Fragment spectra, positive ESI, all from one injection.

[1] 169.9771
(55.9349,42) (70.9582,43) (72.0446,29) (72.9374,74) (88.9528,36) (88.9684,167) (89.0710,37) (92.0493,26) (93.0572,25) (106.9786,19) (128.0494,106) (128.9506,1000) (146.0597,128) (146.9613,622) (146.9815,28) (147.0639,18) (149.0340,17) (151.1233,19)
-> Likely inorganic or metal-containing ion. Estimated probability 0.80. Elutes at 5.9 min.

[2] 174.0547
(92.8998,27) (101.1310,23) (105.0697,29) (119.0857,41) (128.0490,23) (131.0854,123) (132.0445,37) (132.0803,45) (133.9275,37) (145.1014,24) (146.0599,1000) [C9H8NO+ loss of CO] (147.0633,48) (151.9382,117)
-> C10H8NO2+; most likely C10H7NO2 as [M+H]+. No structure assigned. Estimated probability 0.86. Elutes at 5.9 min.
Chance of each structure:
- 0.18 (2-oxo-2,3-dihydro-1H-indol-3-yl)acetic acid, O=C(O)CC1C(O)=Nc2ccccc21 as [M+H-H2O]+
- 0.09 N-Phenylmaleimide, O=C1C=CC(=O)N1c1ccccc1 as [M+H]+
- 0.04 2-quinolinecarboxylic acid, O=C(O)c1ccc2ccccc2n1 as [M+H]+
- 0.69 none of these

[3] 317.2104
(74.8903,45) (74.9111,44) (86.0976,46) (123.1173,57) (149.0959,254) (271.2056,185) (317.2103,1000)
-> Losses from the precursor: CH2O2 to 271.2056. Low-mass fragments fit 149.0959 C10H13O+, 123.1173 C9H15+. Elutes at 5.9 min.

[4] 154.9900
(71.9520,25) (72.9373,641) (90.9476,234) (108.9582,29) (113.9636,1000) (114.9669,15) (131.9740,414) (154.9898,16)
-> Likely inorganic or metal-containing ion. Estimated probability 0.80. Elutes at 5.9 min.

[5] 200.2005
(55.0548,19) [C4H7+] (55.9372,18) (57.0703,40) [C4H9+] (74.0967,224) [C4H12N+] (88.0755,144) [C4H10NO+] (100.0754,37) [C5H10NO+] (102.0913,118) [C5H12NO+ loss of C7H14] (116.1071,31) [C6H14NO+ loss of C6H12] (117.9590,23) (148.0125,22) (153.9594,24) (155.9749,23) (200.2005,1000) [C12H26NO+ (precursor)]
-> C12H26NO+; most likely C12H25NO as [M+H]+. No structure assigned. Estimated probability 0.96. Elutes at 6.0 min.
Chance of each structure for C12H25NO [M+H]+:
- 0.23 N,N-diethyloctanamide, CCCCCCCC(=O)N(CC)CC
- 0.04 Dodecanamide, CCCCCCCCCCCC(N)=O
- 0.73 none of these

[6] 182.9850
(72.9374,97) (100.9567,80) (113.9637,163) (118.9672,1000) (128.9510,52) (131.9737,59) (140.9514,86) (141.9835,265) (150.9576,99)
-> Likely inorganic or metal-containing ion. Estimated probability 0.80. Elutes at 6.0 min.

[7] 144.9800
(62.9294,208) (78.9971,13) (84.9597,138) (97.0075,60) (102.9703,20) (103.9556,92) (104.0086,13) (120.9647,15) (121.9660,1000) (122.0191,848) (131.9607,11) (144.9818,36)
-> Likely inorganic or metal-containing ion. Estimated probability 0.80. Elutes at 6.0 min.

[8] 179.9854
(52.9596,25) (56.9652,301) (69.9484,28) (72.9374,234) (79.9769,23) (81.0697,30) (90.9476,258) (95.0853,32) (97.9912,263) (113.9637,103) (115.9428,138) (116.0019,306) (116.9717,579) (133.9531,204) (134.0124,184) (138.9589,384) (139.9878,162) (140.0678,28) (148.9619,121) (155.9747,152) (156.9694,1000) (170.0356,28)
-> Reads as iron adduct ion (FeC5H6N3O+). Estimated probability 0.94. Elutes at 6.0 min.

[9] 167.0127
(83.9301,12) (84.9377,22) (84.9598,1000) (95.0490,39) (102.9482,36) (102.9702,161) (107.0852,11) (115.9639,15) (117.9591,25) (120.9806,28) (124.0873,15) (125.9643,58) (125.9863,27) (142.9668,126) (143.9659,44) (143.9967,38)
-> Likely inorganic or metal-containing ion. Estimated probability 0.80. Elutes at 6.1 min.

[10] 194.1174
(58.0656,171) [C3H8N+] (67.0712,10) (70.9420,14) (71.9521,126) (95.0854,16) (107.0488,22) (111.9683,104) (112.9662,22) (112.9783,56) (128.0282,11) (129.9790,51) (130.9664,28) (130.9886,51) (135.0439,707) [C8H7O2+ loss of C3H9N] (136.0479,18) (139.1115,60) [C9H15O+ loss of C2HNO] (148.9769,88) (194.1173,1000) [C11H16NO2+ (precursor)]
-> C11H16NO2+; most likely C11H16NO2 as [M]+. No structure assigned. Estimated probability 0.80. Elutes at 6.1 min.
Chance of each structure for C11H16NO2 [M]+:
- 0.48 (4-carboxyphenyl)methyl-trimethylazanium, C[N+](C)(C)Cc1ccc(C(=O)O)cc1
- 0.03 (3-carboxyphenyl)methyl-trimethylazanium, C[N+](C)(C)Cc1cccc(C(=O)O)c1
- 0.49 none of these

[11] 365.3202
(69.0701,64) [C5H9+] (81.0701,83) [C6H9+] (95.0858,214) [C7H11+] (109.1012,142) [C8H13+] (121.1015,66) [C9H13+] (134.8624,58) (219.2204,63) (227.1805,102) (229.1941,67) [C17H25+] (253.1950,79) [C19H25+] (255.2113,84) [C19H27+] (348.1280,73) (365.3200,1000) [C27H41+ (precursor)]
-> Tentative composition C27H41+. Estimated probability 0.56. Elutes at 6.1 min.
Chance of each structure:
- 0.06 CCC1CCc2c1ccc1c2CCC2C1(C)CCC1C(C)(C)CCCC12C as [M+H]+
- 0.05 CC(C)CC=CC(C)C1CCC2C3CC=C4CC(O)CCC4(C)C3C(O)CC12C as [M+H-2H2O]+
- 0.04 CC(C)CC=CC(C)C1CCC2C3CC=C4CC(O)CCC4(CO)C3CCC12C as [M+H-2H2O]+
- 0.85 none of these

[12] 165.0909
(67.0546,40) (72.9376,24) (79.0547,22) (83.0604,32) (83.9299,96) (91.0541,45) [C7H7+ loss of C3H6O2] (91.9107,26) (95.0851,73) [C7H11+ loss of C3H2O2] (100.0243,48) (107.0492,27) (107.0604,85) (109.1013,46) [C8H13+ loss of C2O2] (113.9636,151) (114.9646,40) (115.9640,181) (116.9719,48) (119.0854,466) [C9H11+ loss of CH2O2] (119.9510,53) (120.0888,33) (123.0802,24) (124.0871,109) (125.0598,95) [C7H9O2+ loss of C3H4] (131.9739,39) (137.0596,723) [C8H9O2+ loss of C2H4] (137.0958,269) [C9H13O+ loss of CO] (142.9668,1000) (147.0801,327) [C10H11O+ loss of H2O] (147.1167,32) (148.0868,101) (165.0909,508) [C10H13O2+ (precursor)]
-> C10H13O2+; most likely C10H12O2 as [M+H]+. No structure assigned. Estimated probability 0.81. Elutes at 6.1 min.
Chance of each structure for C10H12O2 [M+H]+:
- 0.26 Thymoquinone, CC1=CC(=O)C(C(C)C)=CC1=O
- 0.09 3-methyl-6-propan-2-ylcyclohexa-3,5-diene-1,2-dione, CC1=CC=C(C(C)C)C(=O)C1=O
- 0.07 2-methyl-6-propan-2-ylcyclohexa-2,5-diene-1,4-dione, CC1=CC(=O)C=C(C(C)C)C1=O
- 0.05 2-ethylidene-4-propan-2-ylcyclopent-4-ene-1,3-dione, CC=C1C(=O)C=C(C(C)C)C1=O
- 0.04 2,6-dimethyl-2,3-dihydro-1-benzofuran-4-ol, Cc1cc(O)c2c(c1)OC(C)C2
- 0.49 none of these

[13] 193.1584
(58.0656,233) (67.0543,30) (70.9422,29) (76.0315,23) (81.0701,67) [C6H9+] (91.0542,49) [C7H7+] (93.0701,50) [C7H9+] (95.0855,241) [C7H11+ loss of C6H10O] (97.0649,27) (105.0700,191) [C8H9+ loss of C5H12O] (107.0493,36) (107.0856,60) [C8H11+ loss of C5H10O] (109.1011,57) [C8H13+ loss of C5H8O] (111.9685,177) (119.0855,434) [C9H11+ loss of C4H10O] (121.1012,153) [C9H13+ loss of C4H8O] (123.0797,35) (129.9788,34) (133.1011,323) [C10H13+ loss of C3H8O] (135.0441,643) (135.1167,65) [C10H15+ loss of C3H6O] (146.9741,50) (147.1167,264) [C11H15+ loss of C2H6O] (149.1323,42) [C11H17+ loss of C2H4O] (175.1482,1000) [C13H19+ loss of H2O] (176.1527,30) (193.1587,464) [C13H21O+ (precursor)]
-> C13H21O+; most likely C13H20O as [M+H]+. No structure assigned. Estimated probability 0.79. Elutes at 6.1 min.

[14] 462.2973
(67.0545,112) [C5H7+] (69.0703,75) [C5H9+] (81.0700,306) [C6H9+] (84.0807,111) [C5H10N+] (90.8599,62) (91.9101,91) (93.0700,85) [C7H9+] (95.0855,134) [C7H11+] (105.0703,65) [C8H9+] (109.1016,85) [C8H13+] (121.1002,70) [C9H13+] (290.2836,877) [C20H36N+] (308.2942,1000) [C20H38NO+] (388.2623,66) [C20H39NO4P+ loss of C3H6O2] (444.2855,398) [C23H43NO5P+ loss of H2O] (462.2991,391) [C23H45NO6P+ (precursor)]
-> Probably LPE O-18:3, C23H44NO6P, as [M+H]+. Estimated probability 0.81. Elutes at 6.2 min.

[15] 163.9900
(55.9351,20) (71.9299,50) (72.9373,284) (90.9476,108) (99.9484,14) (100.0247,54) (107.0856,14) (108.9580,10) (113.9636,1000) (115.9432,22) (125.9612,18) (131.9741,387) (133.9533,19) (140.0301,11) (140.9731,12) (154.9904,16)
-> Likely inorganic or metal-containing ion. Estimated probability 0.80. Elutes at 6.2 min.

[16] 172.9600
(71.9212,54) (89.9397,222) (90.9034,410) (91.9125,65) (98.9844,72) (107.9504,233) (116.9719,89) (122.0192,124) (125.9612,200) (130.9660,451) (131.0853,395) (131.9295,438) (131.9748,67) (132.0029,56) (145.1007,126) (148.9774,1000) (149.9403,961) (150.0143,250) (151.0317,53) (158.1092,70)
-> Likely inorganic or metal-containing ion. Estimated probability 0.80. Elutes at 6.2 min.

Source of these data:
Sample origin: Mus musculus
Acquired on: Q Exactive
Preparation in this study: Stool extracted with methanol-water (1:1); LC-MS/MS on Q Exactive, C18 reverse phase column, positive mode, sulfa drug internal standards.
Material: stool
Method: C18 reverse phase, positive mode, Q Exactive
Sleep: sleep deprivation
Strain: C57BL/6N
Extract: methanol-water (1:1)
Latitude and longitude as deposited: 42.06 N, 87.67 W
Treatment: BBS (control)
Time: surgery
Dataset: ONR Primary - Stool
